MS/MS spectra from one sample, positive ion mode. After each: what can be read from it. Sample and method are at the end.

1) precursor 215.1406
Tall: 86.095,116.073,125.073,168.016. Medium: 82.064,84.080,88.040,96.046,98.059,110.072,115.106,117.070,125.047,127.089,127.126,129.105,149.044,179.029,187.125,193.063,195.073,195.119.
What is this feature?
Composition C10H19N2O3+; not identified further. A better scan would help confirm this. Some main peaks are unassigned, so the spectrum may be mixed. Retention time: 1.0 min.

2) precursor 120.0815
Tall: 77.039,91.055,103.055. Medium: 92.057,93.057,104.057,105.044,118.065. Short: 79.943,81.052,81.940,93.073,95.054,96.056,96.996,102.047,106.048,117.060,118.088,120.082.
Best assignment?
Composition C8H10N+; not identified further. A better scan would help confirm this. Retention time: 1.0 min.

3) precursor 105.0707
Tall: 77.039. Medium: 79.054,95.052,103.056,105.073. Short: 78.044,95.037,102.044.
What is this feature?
Losses from the precursor: C2H4 to 77.039. Fragments with one fitting formula: 79.054 C6H7+, 77.039 C6H5+. Retention time: 1.4 min.

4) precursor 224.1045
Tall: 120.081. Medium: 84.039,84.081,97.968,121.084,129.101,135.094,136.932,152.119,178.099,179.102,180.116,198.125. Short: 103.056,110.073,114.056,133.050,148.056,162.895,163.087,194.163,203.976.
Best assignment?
Ranked ion formulas (unconfirmed): C8H19NO4P+ 0.30. Losses from the precursor: CH2O2 to 178.099. Fragments with one fitting formula: 120.081 C8H10N+, 84.081 C5H10N+. Retention time: 1.4 min.

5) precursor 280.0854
Tall: 84.081 [C5H10N+],136.076 [C8H10NO+],142.033 [C6H8NOS+]. Medium: 86.096 [C5H12N+],99.041,114.036 [C5H8NS+],116.072,117.075,119.048,174.059 [C7H12NO2S+],202.055,203.039,220.068,234.080 [C9H16NO4S+],263.091,275.063,278.184. Short: 91.053,159.091,179.032,181.057,204.099.
Annotation?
C10H18NO6S+; most likely C10H17NO6S as [M+H]+. No structure assigned. Class: Carboxylic acids and derivatives. A better scan would help confirm this. Retention time: 1.6 min.
Chance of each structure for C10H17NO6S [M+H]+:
0.19 COC(=O)CCC(NC(CS)C(=O)O)C(=O)OC (in silico)
0.03 O=C(O)CCCC(NC(CCS)C(=O)O)C(=O)O
0.78 other

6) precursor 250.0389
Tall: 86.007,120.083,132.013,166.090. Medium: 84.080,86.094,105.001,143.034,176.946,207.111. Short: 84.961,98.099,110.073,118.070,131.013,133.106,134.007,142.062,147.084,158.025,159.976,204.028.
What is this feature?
Tentative composition C8H12NO6S+. A better scan would help confirm this. Retention time: 1.6 min.

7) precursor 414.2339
Tall: 84.082 [C5H10N+],86.060 [C4H8NO+],86.097 [C5H12N+],110.072 [C5H8N3+],120.081 [C8H10N+],127.087 [C6H11N2O+],129.103 [C6H13N2O+],141.104,143.082 [C6H11N2O2+],143.120,147.077 [C5H11N2O3+],155.083,171.078 [C10H9N3+•],185.097 [C13H13O+],226.119 [C10H16N3O3+],244.131. Medium: 101.072 [C4H9N2O+],115.088,116.071 [C5H10NO2+],169.099,214.132,245.124 [C9H17N4O4+].
Best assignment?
C18H32N5O6+; most likely C18H31N5O6 as [M+H]+. No structure assigned. Class: Polypeptides. A better scan would help confirm this. Retention time: 2.3 min.

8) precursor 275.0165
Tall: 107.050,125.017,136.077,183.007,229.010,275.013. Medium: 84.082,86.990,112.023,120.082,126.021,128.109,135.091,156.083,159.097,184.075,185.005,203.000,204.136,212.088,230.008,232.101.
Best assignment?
Losses from the precursor: CH2O2 to 229.010. Fragments with one fitting formula: 107.050 C7H7O+. Retention time: 2.6 min.

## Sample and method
Instrument: maXis
Preparation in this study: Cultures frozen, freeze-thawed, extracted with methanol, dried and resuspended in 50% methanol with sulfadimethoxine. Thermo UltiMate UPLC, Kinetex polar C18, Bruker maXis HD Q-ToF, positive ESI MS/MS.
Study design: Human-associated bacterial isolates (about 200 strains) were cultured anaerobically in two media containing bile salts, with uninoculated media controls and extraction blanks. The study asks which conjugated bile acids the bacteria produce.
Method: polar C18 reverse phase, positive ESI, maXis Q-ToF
Extract: methanol
Run type: medium control
Medium: fecal culture medium with bile salts
Strain: Bifidobacterium sp. MSTE12
Time: 72 h anaerobic incubation
Data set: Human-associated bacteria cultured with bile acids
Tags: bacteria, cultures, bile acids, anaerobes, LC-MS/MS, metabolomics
